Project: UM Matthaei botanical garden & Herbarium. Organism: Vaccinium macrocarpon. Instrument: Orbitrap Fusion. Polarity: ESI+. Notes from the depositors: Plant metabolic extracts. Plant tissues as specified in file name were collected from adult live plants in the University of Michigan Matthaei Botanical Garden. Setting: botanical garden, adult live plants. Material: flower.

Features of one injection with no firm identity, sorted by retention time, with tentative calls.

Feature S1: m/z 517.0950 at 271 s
185.0419 | 15.4% = C6H10NaO5+ / 354.0335 | 2.7% / 355.0422 | 11.5% = C16H12NaO8+ / 355.1737 | 0.5% / 517.0952 | 100.0% = precursor
Annotation: Tentatively Laricitrin 3-O-glucoside, COc1cc(-c2oc3cc(O)cc(O)c3c(=O)c2OC2OC(CO)C(O)C(O)C2O)cc(O)c1O or a related isomer (C22H22O13, [M+Na]+). Class: Flavonoids.
Ranked candidates for C22H22O13 [M+Na]+: Laricitrin 3-O-glucoside, COc1cc(-c2oc3cc(O)cc(O)c3c(=O)c2OC2OC(CO)C(O)C(O)C2O)cc(O)c1O, p=11%; COc1c(O)cc2oc(-c3ccc(O)c(O)c3)c(OC3OC(CO)C(O)C(O)C3O)c(=O)c2c1O, p=3%; other, p=86%

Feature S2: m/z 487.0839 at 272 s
185.0420 | 28.6% = C6H10NaO5+ / 324.0239 | 5.6% = C15H9NaO7+• / 325.0316 | 15.0% = C15H10NaO7+ / 335.0953 | 2.4% / 355.1730 | 1.0% / 487.0851 | 100.0% = precursor
Annotation: Tentatively Hyperoside, O=c1c(OC2OC(CO)C(O)C(O)C2O)c(-c2ccc(O)c(O)c2)oc2cc(O)cc(O)c12 or a related isomer (C21H20O12, [M+Na]+). Class: Flavonoids.
Ranked candidates for C21H20O12 [M+Na]+: Hyperoside, O=c1c(OC2OC(CO)C(O)C(O)C2O)c(-c2ccc(O)c(O)c2)oc2cc(O)cc(O)c12, p=65%; Isoquercitroside, O=c1c(OC2OC(C(O)CO)C(O)C2O)c(-c2ccc(O)c(O)c2)oc2cc(O)cc(O)c12, p=8%; other, p=27%

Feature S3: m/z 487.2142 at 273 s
185.0419 | 10.9% = C6H10NaO5+ / 324.0237 | 1.6% / 325.0314 | 7.1% / 335.0942 | 0.8% = C11H20NaO10+ / 487.2139 | 100.0% = precursor
Annotation: Ion formula probably C21H36NaO11+. A better scan would help confirm this.
Ranked candidates for C21H36O11 [M+Na]+: C=CC(C)(CCC=C(C)CO)OC1OC(COC2OCC(O)C(O)C2O)C(O)C(O)C1O, p=11%; C=CC(C)(CCC=C(C)CO)OC1OC(COC2OCC(O)(CO)C2O)C(O)C(O)C1O, p=3%; other, p=86%

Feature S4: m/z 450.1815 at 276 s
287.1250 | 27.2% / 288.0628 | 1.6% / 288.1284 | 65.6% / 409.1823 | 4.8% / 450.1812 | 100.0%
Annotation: Ion formula probably C21H30NaO9+. What was isolated is the M+1 isotope of that ion.

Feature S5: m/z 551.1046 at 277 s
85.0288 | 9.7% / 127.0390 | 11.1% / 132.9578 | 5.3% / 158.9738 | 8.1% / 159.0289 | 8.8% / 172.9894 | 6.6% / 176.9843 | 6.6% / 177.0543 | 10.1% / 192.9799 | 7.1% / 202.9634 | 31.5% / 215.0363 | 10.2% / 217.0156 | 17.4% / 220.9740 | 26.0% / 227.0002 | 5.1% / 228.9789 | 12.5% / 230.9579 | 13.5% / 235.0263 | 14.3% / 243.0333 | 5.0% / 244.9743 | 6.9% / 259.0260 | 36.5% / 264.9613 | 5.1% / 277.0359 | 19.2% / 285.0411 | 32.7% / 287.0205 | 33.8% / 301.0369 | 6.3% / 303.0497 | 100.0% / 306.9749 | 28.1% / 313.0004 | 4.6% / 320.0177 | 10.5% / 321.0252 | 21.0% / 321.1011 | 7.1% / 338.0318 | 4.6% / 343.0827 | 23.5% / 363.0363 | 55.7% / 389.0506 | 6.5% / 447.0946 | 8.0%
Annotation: Ion formula probably C24H23O15+. A better scan would help confirm this.

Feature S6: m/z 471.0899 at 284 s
71.9206 | 2.8% / 82.9186 | 2.8% / 110.1148 | 2.7% / 147.0439 | 10.9% = C9H7O2+ / 185.0420 | 24.5% = C6H10NaO5+ / 211.0586 | 3.3% = C8H12NaO5+ / 225.0743 | 3.8% = C9H14NaO5+ / 297.0741 | 5.0% = C15H14NaO5+ / 308.0313 | 3.7% / 309.0368 | 9.9% = C15H10NaO6+ / 329.9569 | 3.1% / 335.3410 | 7.3% / 335.3783 | 6.8% / 337.1601 | 6.7% / 471.0899 | 100.0% = precursor
Annotation: Tentatively Kaempferol-3-O-glucoside, O=c1c(OC2OC(CO)C(O)C(O)C2O)c(-c2ccc(O)cc2)oc2cc(O)cc(O)c12 or a related isomer (C21H20O11, [M+Na]+).
Ranked candidates for C21H20O11 [M+Na]+: Kaempferol-3-O-glucoside, O=c1c(OC2OC(CO)C(O)C(O)C2O)c(-c2ccc(O)cc2)oc2cc(O)cc(O)c12, p=33%; COc1cc(OC2OC(CO)C(O)C(O)C2O)cc2oc(=O)c3ccc4c(c3c12)OCO4, p=4%; other, p=63%

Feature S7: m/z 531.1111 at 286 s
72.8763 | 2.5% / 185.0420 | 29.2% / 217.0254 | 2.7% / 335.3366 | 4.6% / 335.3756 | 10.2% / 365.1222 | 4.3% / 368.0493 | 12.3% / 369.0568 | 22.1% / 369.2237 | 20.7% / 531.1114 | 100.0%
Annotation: Likely Syringetin-3-O-glucoside, COc1cc(-c2oc3cc(O)cc(O)c3c(=O)c2OC2OC(CO)C(O)C(O)C2O)cc(OC)c1O or a close isomer (C23H24O13, [M+Na]+).

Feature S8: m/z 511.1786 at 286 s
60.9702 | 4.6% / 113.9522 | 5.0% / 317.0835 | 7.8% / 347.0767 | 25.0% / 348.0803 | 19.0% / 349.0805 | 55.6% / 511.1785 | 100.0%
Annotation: Ion formula probably C22H32NaO12+. A better scan would help confirm this.
